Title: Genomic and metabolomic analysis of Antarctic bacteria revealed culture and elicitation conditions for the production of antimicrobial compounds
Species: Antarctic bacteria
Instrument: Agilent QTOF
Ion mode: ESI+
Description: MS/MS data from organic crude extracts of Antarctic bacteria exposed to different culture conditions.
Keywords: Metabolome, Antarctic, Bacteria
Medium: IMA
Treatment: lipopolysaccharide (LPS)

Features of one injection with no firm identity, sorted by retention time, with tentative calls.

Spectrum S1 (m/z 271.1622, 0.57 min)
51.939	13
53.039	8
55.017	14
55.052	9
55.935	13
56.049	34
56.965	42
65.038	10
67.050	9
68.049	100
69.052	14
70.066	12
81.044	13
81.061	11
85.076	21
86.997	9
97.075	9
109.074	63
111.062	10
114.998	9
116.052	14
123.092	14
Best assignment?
Low-mass fragments fit 85.076 C4H9N2+, 70.066 C4H8N+, 56.049 C3H6N+, 55.017 C3H3O+, 53.039 C4H5+. No confident formula. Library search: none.

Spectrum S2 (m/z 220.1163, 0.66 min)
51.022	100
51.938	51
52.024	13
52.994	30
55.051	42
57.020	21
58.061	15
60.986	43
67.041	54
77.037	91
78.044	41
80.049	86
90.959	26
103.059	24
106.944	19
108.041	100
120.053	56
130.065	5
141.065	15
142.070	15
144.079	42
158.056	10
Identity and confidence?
Mass differences fit C6H6 to 142.070. Low-mass fragments fit 80.049 C5H6N+. Tentative formulas, best first: C9H18NO5+ 0.33. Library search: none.

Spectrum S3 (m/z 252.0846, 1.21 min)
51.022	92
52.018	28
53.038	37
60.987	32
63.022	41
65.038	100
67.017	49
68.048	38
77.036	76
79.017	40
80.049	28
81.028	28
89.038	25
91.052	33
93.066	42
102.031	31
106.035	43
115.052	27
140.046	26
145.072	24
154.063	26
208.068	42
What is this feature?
Peaks explained: 67.017 C4H3O+, 65.038 C5H5+, 63.022 C5H3+, 51.022 C4H3+. Tentative composition C12H14NO5+. Estimated probability 0.57.

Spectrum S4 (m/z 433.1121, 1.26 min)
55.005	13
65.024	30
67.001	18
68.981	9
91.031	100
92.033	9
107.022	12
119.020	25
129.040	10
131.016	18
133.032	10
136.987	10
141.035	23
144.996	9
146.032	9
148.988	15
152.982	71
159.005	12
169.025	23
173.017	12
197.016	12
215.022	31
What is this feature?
The ion is C21H21O10+. This scan alone may not settle the call. Much of the strong signal is not assigned to this ion.

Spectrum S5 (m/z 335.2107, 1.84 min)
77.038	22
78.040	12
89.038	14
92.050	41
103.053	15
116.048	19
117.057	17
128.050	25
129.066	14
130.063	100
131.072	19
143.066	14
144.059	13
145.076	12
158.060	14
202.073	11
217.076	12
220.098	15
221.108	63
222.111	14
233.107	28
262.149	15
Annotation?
Tentative formulas, best first: C22H27N2O+ 0.70. If right, neutral C22H26N2O, [M+H]+. Assuming C22H27N2O+: fragment formulas: 221.108 C15H13N2+, 130.063 C9H8N+. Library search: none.

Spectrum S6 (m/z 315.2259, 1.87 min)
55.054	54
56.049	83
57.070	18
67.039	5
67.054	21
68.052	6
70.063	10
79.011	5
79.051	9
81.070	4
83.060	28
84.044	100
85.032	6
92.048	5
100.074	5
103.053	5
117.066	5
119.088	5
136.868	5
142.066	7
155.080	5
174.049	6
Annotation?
Tentative formulas, best first: C16H31N2O4+ 0.51. If right, neutral C16H30N2O4, [M+H]+. Assuming C16H31N2O4+: main product ions: 84.044 C4H6NO+, 83.060 C4H7N2+, 67.054 C5H7+, 57.070 C4H9+, 56.049 C3H6N+, 55.054 C4H7+. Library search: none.

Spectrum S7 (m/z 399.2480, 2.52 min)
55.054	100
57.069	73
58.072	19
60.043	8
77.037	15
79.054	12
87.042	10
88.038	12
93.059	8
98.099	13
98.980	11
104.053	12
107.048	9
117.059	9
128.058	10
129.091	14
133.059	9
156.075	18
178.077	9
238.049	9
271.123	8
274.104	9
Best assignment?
Fragment formulas: 129.091 C7H13O2+, 107.048 C7H7O+, 79.054 C6H7+, 77.037 C6H5+, 57.069 C4H9+, 55.054 C4H7+. Tentatively Tri(butoxyethyl)phosphate, CCCCOCCOP(=O)(OCCOCCCC)OCCOCCCC (C18H39O7P, [M+H]+). Estimated probability 0.58.
Ranked candidates for C18H39O7P [M+H]+: Tri(butoxyethyl)phosphate, CCCCOCCOP(=O)(OCCOCCCC)OCCOCCCC 58%; none of these 42%

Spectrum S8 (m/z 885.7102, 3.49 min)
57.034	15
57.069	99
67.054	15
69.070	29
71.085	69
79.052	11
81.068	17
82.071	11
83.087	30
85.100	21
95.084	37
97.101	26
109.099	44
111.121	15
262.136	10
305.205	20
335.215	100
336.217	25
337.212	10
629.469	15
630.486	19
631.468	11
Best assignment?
Low-mass fragments fit 97.101 C7H13+, 85.100 C6H13+, 83.087 C6H11+, 71.085 C5H11+, 69.070 C5H9+, 57.069 C4H9+, 57.034 C3H5O+. No confident formula. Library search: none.
